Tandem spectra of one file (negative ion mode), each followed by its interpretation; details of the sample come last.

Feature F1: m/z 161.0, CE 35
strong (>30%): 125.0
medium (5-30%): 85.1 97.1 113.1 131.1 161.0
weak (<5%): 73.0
The ion is C6H3Cl2O-. May be an in-source fragment. Observed at 2423 s.

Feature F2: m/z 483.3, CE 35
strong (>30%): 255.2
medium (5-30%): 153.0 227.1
Ion formula probably C22H44O9P-. Observed at 2419 s.

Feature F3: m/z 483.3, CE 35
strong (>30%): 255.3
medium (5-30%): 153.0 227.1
Ion formula probably C22H44O9P-. A better scan would help confirm this. Observed at 2428 s.

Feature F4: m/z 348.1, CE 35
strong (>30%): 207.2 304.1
Ion formula probably C16H18N3O4S-. A better scan would help confirm this. Observed at 2393 s.

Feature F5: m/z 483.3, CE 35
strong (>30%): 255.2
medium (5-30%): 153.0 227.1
A weak lead: LPG 16:0, C22H45O9P, [M-H]-. A better scan would help confirm this. Observed at 2427 s.

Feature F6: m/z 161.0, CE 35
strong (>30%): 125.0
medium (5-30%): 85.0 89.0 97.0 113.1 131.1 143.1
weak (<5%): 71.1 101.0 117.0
Ion formula probably C6H3Cl2O-. A better scan would help confirm this. Observed at 2395 s.

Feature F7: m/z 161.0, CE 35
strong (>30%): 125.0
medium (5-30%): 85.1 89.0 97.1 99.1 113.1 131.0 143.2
Ion formula probably C6H3Cl2O-. A better scan would help confirm this. Observed at 2391 s.

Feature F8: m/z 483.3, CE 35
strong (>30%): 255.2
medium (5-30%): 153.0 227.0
A weak lead: LPG 16:0, C22H45O9P, [M-H]-. A better scan would help confirm this. Observed at 2420 s.

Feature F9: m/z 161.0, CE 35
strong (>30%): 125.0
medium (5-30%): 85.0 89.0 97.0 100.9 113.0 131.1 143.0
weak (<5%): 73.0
Ion formula probably C6H3Cl2O-. May be an in-source fragment. Observed at 2421 s.

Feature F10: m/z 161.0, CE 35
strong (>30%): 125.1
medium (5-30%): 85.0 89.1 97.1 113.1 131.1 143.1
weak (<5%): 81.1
Ion formula probably C6H3Cl2O-. A better scan would help confirm this. Observed at 2393 s.

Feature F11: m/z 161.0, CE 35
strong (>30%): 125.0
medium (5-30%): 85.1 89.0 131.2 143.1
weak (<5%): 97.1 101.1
Ion formula probably C6H3Cl2O-. A better scan would help confirm this. Observed at 2397 s.

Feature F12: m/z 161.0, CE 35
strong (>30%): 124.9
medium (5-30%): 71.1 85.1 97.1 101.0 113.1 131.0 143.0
Ion formula probably C6H3Cl2O-. A better scan would help confirm this. Observed at 2404 s.

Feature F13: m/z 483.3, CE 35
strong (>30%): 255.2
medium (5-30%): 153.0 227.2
Ion formula probably C22H44O9P-. A better scan would help confirm this. Observed at 2423 s.

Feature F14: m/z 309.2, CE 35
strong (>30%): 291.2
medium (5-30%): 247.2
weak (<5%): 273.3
Ion formula probably C18H29O4-. A better scan would help confirm this. Observed at 2406 s.

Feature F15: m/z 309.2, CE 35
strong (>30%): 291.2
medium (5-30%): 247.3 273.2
Ion formula probably C18H29O4-. A better scan would help confirm this. Observed at 2404 s.

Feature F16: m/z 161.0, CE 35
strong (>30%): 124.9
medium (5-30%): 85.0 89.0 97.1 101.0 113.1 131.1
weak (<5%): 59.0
Ion formula probably C6H3Cl2O-. May be an in-source fragment. Observed at 2417 s.

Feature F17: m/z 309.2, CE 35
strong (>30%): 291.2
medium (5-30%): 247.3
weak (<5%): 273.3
Ion formula probably C18H29O4-. A better scan would help confirm this. Observed at 2400 s.

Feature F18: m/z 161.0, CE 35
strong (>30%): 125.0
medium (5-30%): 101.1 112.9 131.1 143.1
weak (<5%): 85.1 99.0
Ion formula probably C6H3Cl2O-. May be an in-source fragment. Observed at 2415 s.

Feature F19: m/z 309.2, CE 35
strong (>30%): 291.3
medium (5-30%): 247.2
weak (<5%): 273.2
Ion formula probably C18H29O4-. A better scan would help confirm this. Observed at 2399 s.

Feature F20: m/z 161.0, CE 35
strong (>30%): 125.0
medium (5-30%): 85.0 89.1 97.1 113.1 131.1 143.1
Reads as inorganic or metal-containing ion. A better scan would help confirm this. Observed at 2426 s.

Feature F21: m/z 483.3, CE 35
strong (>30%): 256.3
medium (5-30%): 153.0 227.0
The ion is C22H44O9P-. A better scan would help confirm this. Observed at 2428 s.

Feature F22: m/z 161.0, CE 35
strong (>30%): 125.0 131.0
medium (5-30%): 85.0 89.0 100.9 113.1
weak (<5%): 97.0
Ion formula probably C6H3Cl2O-. A better scan would help confirm this. Observed at 2402 s.

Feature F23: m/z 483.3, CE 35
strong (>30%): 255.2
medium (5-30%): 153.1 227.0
A weak lead: LPG 16:0, C22H45O9P, [M-H]-. A better scan would help confirm this. Observed at 2425 s.

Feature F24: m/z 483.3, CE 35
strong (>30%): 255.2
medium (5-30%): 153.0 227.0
Ion formula probably C22H44O9P-. A better scan would help confirm this. Observed at 2421 s.

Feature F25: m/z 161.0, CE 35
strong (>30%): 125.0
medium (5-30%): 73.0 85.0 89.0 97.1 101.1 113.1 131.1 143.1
Ion formula probably C6H3Cl2O-. A better scan would help confirm this. Observed at 2398 s.

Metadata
Listed for the study as a whole: Jatropha curcas, blank sample
Acquired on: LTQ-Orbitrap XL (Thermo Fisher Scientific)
Sample: organism: Jatropha curcas; dev stage: stage 2; tissue: fruit; isolate: KDRI2022_SE15_JC0002
Project: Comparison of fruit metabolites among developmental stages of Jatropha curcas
